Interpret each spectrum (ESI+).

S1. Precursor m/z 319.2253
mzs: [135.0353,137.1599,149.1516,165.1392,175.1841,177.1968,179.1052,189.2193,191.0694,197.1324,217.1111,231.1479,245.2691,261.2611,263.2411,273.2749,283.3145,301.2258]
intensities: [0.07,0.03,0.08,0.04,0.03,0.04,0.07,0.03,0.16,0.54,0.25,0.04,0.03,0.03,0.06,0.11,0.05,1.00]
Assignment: Tentative composition C20H31O3+. Much of the strong signal is not assigned to this ion. Retention time: 16.9 min.

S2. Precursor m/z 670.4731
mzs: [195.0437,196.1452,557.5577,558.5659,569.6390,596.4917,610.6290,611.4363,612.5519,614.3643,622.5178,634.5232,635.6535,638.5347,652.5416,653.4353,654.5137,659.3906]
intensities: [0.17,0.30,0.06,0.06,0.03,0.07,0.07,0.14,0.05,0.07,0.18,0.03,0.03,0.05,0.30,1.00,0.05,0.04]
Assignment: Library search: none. Candidate ion formulas, none certain: C35H70NNaO7P+ 0.14. Retention time: 19.3 min.

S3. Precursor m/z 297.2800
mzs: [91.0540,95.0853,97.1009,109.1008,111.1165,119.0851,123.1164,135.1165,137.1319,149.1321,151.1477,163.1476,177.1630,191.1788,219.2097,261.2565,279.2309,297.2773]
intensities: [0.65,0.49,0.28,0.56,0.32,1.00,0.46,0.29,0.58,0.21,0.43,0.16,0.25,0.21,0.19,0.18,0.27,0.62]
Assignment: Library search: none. Formula: undetermined. Fragments with one fitting formula: 151.1477 C11H19+, 137.1319 C10H17+, 123.1164 C9H15+, 111.1165 C8H15+, 109.1008 C8H13+, 97.1009 C7H13+, 95.0853 C7H11+, 91.0540 C7H7+. Possible markers: 91.0540 (benzyl or tropylium). Retention time: 18.0 min.

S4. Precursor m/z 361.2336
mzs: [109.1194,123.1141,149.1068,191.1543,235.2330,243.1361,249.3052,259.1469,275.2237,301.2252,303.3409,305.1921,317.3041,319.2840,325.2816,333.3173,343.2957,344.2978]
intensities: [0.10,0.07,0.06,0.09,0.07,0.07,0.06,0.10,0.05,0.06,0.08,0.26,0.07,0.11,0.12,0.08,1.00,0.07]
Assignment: Tentative composition C20H34NaO4+. This ion alone may not settle the call. Much of the strong signal is not assigned to this ion. Retention time: 15.9 min.

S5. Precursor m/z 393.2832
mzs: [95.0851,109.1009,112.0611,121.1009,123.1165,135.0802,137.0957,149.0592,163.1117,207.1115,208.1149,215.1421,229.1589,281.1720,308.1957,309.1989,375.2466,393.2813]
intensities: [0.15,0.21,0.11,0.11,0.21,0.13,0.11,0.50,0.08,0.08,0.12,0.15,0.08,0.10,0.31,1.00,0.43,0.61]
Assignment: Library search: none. Formula: undetermined. Fragments with one fitting formula: 123.1165 C9H15+, 121.1009 C9H13+, 109.1009 C8H13+, 95.0851 C7H11+. Retention time: 16.4 min.

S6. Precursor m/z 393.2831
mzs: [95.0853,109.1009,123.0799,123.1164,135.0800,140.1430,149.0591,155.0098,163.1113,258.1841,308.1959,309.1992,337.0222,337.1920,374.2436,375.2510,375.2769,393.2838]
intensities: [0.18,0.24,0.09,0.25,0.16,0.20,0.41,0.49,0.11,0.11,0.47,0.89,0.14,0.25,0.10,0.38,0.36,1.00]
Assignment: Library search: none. Formula: undetermined. Fragments with one fitting formula: 140.1430 C9H18N+, 123.1164 C9H15+, 109.1009 C8H13+, 95.0853 C7H11+. Retention time: 17.4 min.

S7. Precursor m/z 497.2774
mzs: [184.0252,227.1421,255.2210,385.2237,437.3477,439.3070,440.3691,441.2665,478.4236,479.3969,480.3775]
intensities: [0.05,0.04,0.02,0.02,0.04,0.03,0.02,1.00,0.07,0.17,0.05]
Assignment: Tentative composition C32H37N2O3+. Retention time: 18.6 min.
Annotated peaks: 441.2665 C30H35NO2+•

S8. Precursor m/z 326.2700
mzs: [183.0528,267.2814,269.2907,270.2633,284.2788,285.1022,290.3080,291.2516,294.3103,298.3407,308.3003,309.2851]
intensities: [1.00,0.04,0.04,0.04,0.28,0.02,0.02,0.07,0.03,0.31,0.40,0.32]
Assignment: Tentative composition C19H36NO3+. A better scan would help confirm this. Much of the strong signal is not assigned to this ion. Retention time: 19.1 min.

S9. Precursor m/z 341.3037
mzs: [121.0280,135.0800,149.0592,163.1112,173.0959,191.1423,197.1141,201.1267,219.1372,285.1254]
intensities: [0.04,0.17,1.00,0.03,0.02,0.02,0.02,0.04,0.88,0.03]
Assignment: Tentative composition C21H41O3+. This ion alone may not settle the call. Retention time: 19.2 min.

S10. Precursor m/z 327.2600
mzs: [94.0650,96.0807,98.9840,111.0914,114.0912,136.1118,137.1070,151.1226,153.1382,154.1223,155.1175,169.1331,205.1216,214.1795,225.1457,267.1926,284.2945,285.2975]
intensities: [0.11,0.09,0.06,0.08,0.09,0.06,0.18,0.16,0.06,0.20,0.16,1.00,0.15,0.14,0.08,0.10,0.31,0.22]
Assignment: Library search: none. Formula: undetermined. Fragments with one fitting formula: 111.0914 C6H11N2+, 96.0807 C6H10N+, 94.0650 C6H8N+. Retention time: 17.5 min.

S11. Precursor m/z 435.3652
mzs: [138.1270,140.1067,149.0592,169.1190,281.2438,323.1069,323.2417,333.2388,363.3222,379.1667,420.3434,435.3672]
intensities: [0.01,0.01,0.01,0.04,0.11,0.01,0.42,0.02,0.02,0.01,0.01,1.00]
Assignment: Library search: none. Candidate ion formulas, none certain: C24H51O6+ 0.09. Retention time: 18.9 min.

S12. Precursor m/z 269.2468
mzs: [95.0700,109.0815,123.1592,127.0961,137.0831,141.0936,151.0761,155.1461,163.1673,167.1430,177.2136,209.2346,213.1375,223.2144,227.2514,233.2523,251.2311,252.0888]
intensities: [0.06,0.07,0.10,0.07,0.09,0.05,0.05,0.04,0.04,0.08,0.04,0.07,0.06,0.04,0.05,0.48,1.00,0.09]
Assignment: Ion formula C17H33O2+; adduct and structure open. A better scan would help confirm this. Much of the strong signal is not assigned to this ion. Retention time: 17.3 min.

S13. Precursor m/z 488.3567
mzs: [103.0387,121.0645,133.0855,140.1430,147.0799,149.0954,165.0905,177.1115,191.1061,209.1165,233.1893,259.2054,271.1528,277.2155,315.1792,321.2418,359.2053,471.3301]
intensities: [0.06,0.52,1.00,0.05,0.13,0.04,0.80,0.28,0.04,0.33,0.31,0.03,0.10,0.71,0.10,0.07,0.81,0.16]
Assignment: [M+NH4]+ of C26H46O7, probably CC(C)(C)CC(C)(C)c1ccc(OCCOCCOCCOCCOCCOCCO)cc1. Retention time: 16.0 min.
Annotated peaks: 471.3301 C26H47O7+ (NH3 lost); 359.2053 C18H31O7+ (*c1ccc(OCCOCCOCCOCCOCCOCCO)cc1); 315.1792 C16H27O6+ (C10H23NO lost); 271.1528 C14H23O5+; 233.1893 C16H25O+ (*CCOc1ccc(C(C)(C)CC(C)(C)C)cc1); 209.1165 C12H17O3+; 191.1061 C12H15O2+; 165.0905 C10H13O2+; 149.0954 C10H13O+; 147.0799 C10H11O+; 121.0645 C8H9O+; 103.0387 C4H7O3+
Candidates for C26H46O7 [M+NH4]+, with the chance of each: CC(C)(C)CC(C)(C)c1ccc(OCCOCCOCCOCCOCCOCCO)cc1 (0.73); other (0.27)

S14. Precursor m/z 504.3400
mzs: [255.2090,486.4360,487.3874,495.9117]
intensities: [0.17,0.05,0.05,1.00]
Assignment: Tentative composition C24H52NNaO6P+. Much of the strong signal is not assigned to this ion. Retention time: 18.7 min.

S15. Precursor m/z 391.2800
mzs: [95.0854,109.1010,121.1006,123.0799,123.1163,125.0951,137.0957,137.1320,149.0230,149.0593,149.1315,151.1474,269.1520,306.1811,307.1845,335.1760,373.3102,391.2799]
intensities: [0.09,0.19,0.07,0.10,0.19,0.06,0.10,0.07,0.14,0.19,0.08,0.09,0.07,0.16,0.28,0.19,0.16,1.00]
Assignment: C22H40NaO4+; most likely C22H40O4 as [M+Na]+. No structure assigned. Retention time: 17.7 min.
Annotated peaks: 391.2799 C22H40NaO4+ (precursor); 151.1474 C11H19+; 149.1315 C11H17+; 149.0593 C9H9O2+; 137.1320 C10H17+; 137.0957 C9H13O+; 125.0951 C8H13O+; 123.1163 C9H15+; 123.0799 C8H11O+; 121.1006 C9H13+; 109.1010 C8H13+; 95.0854 C7H11+

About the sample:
Sample origin: Homo sapiens
Acquired on: LTQ Orbitrap Velos
Run details: time: 36 h; treatment: mock infection; method: lipidomics LC-MS/MS positive mode, HSS T3 column, LTQ Orbitrap Velos; material: primary human airway epithelial cells
Study: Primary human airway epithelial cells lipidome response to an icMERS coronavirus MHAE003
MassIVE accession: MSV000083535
